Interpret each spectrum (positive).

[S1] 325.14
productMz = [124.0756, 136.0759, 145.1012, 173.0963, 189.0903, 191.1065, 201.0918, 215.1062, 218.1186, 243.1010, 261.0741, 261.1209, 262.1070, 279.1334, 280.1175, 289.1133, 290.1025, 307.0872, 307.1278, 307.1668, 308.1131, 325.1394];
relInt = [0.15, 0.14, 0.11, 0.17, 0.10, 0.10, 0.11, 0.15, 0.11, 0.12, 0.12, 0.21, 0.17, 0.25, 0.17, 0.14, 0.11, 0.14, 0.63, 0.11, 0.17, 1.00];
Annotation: Fragments with one fitting formula: 136.0759 C8H10NO+, 124.0756 C7H10NO+. Commonly read as 136.0759 (tyrosine immonium), though other structures fit. tR 173 s.

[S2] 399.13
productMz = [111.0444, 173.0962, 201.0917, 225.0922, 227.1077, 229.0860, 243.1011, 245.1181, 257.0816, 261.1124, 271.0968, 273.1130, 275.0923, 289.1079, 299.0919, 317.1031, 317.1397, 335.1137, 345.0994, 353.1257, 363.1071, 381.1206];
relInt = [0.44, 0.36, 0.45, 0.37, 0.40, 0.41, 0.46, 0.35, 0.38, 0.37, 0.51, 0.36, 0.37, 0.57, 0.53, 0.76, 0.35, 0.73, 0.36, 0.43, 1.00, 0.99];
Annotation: Likely calcium adduct ion: CaC15H28O8Na+. Estimated probability 0.84. tR 173 s.

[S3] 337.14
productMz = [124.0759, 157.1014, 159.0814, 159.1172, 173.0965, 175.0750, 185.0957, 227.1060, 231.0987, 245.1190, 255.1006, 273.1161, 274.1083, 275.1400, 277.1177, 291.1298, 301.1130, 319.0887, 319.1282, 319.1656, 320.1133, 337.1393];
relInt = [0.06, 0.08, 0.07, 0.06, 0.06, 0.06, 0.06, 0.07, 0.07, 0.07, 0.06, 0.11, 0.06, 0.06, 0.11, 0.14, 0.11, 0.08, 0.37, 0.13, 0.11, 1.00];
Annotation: Fragments with one fitting formula: 159.1172 C12H15+, 124.0759 C7H10NO+. tR 174 s.

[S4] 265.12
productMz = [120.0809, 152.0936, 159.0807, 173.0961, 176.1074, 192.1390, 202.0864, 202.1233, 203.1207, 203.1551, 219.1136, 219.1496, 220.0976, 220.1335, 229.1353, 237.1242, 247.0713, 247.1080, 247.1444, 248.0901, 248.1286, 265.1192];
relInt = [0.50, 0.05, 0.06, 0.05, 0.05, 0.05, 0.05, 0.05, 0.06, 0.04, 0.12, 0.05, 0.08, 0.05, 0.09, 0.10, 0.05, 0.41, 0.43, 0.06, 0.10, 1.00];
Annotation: Fragments with one fitting formula: 120.0809 C8H10N+. Commonly read as 120.0809 (phenylalanine immonium), though other structures fit. tR 175 s.

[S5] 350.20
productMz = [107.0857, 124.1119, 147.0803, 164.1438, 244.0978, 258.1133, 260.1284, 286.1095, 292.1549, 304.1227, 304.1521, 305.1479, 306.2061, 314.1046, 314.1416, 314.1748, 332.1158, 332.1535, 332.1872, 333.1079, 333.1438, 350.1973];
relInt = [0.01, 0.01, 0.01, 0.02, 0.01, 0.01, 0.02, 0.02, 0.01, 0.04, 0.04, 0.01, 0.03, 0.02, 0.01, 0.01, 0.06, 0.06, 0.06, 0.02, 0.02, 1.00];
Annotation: Fragments with one fitting formula: 164.1438 C11H18N+, 124.1119 C8H14N+, 107.0857 C8H11+. tR 175 s.

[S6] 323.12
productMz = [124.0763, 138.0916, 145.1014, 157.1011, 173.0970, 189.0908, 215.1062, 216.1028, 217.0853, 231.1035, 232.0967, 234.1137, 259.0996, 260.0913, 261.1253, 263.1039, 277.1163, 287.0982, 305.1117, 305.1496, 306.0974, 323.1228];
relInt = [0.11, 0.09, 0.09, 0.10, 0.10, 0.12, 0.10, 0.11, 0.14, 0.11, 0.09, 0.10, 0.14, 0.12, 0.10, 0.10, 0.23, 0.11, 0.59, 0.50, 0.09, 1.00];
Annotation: Fragments with one fitting formula: 138.0916 C8H12NO+. tR 175 s.

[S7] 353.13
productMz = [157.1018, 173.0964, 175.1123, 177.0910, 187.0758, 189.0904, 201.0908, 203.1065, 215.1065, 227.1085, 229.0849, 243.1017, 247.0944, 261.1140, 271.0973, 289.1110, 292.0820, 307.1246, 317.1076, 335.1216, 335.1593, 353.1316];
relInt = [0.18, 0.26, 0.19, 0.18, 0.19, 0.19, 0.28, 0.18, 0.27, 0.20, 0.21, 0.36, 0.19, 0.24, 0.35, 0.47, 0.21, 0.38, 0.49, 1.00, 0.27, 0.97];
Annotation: Likely calcium adduct ion: CaC16H26N2O2Cl+. Estimated probability 0.71. tR 177 s.

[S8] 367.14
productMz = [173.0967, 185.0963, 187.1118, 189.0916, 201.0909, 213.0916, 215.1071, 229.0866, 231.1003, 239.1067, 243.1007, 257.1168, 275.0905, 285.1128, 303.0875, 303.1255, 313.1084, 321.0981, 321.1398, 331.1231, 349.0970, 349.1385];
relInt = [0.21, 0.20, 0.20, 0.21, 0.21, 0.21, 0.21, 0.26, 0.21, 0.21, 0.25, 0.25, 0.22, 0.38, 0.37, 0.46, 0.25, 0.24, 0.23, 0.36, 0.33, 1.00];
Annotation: Unassigned. tR 177 s.

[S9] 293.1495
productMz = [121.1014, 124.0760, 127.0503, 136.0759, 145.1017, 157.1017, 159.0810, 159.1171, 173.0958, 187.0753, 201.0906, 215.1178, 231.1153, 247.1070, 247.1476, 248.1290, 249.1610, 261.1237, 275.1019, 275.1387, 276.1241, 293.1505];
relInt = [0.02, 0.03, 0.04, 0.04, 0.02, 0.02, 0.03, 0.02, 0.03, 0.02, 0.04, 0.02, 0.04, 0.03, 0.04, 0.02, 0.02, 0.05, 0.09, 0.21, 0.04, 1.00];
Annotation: Fragments with one fitting formula: 159.1171 C12H15+, 136.0759 C8H10NO+, 127.0503 C5H7N2O2+, 124.0760 C7H10NO+, 121.1014 C9H13+. Commonly read as 136.0759 (tyrosine immonium), though other structures fit. tR 178 s.

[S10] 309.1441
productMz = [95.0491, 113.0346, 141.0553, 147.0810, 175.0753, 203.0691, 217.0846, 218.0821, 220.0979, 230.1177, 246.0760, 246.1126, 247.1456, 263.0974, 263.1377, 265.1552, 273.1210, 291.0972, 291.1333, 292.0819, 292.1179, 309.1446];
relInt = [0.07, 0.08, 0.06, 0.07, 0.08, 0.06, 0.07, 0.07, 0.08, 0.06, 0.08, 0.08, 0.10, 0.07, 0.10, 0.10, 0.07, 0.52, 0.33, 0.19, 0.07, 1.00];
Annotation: Fragments with one fitting formula: 141.0553 C7H9O3+, 113.0346 C4H5N2O2+, 95.0491 C6H7O+. tR 179 s.

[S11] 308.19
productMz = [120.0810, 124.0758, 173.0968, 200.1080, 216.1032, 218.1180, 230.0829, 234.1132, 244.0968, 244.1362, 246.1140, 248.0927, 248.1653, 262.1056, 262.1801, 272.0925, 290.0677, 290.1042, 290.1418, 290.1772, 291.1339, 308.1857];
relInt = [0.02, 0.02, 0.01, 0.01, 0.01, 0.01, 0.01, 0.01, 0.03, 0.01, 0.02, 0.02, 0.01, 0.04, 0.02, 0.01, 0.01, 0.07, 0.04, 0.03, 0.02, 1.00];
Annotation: Fragments with one fitting formula: 120.0810 C8H10N+. Commonly read as 120.0810 (phenylalanine immonium), though other structures fit. tR 180 s.

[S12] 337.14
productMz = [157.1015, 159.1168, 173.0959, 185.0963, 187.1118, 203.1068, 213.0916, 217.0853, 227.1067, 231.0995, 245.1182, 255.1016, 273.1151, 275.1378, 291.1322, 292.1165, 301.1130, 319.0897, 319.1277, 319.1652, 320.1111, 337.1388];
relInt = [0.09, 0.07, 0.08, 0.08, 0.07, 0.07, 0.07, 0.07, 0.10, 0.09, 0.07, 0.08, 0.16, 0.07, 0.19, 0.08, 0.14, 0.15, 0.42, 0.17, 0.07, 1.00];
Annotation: Fragments with one fitting formula: 159.1168 C12H15+. tR 180 s.

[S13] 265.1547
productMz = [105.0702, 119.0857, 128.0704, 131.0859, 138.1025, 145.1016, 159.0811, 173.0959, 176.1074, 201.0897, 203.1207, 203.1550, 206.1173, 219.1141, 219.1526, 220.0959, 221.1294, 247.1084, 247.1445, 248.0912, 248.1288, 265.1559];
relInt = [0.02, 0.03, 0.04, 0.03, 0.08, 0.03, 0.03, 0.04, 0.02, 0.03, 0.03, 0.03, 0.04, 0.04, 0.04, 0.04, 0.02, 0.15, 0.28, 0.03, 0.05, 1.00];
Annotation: Fragments with one fitting formula: 131.0859 C10H11+, 128.0704 C6H10NO2+, 119.0857 C9H11+, 105.0702 C8H9+. tR 181 s.

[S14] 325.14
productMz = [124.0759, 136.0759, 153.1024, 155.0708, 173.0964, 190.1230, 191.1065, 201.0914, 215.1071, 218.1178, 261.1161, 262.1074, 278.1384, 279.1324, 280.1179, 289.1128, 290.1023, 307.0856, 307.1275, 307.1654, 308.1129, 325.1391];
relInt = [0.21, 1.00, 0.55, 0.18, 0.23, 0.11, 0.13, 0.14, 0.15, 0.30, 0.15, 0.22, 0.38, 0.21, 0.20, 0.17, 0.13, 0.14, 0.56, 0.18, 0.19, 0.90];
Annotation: Fragments with one fitting formula: 155.0708 C8H11O3+, 153.1024 C8H13N2O+, 136.0759 C8H10NO+, 124.0759 C7H10NO+. Commonly read as 136.0759 (tyrosine immonium), though other structures fit. tR 181 s.

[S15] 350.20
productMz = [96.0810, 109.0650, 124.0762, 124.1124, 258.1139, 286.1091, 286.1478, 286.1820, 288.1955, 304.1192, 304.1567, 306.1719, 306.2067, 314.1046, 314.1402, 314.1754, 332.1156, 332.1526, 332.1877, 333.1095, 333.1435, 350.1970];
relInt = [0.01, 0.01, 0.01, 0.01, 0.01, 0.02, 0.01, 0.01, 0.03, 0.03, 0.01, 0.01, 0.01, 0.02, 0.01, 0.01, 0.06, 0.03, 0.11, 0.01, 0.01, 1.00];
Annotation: Fragments with one fitting formula: 124.1124 C8H14N+, 124.0762 C7H10NO+, 109.0650 C7H9O+, 96.0810 C6H10N+. tR 181 s.

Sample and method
Source given for the study: environmental samples
MS platform: Q Exactive
Preparation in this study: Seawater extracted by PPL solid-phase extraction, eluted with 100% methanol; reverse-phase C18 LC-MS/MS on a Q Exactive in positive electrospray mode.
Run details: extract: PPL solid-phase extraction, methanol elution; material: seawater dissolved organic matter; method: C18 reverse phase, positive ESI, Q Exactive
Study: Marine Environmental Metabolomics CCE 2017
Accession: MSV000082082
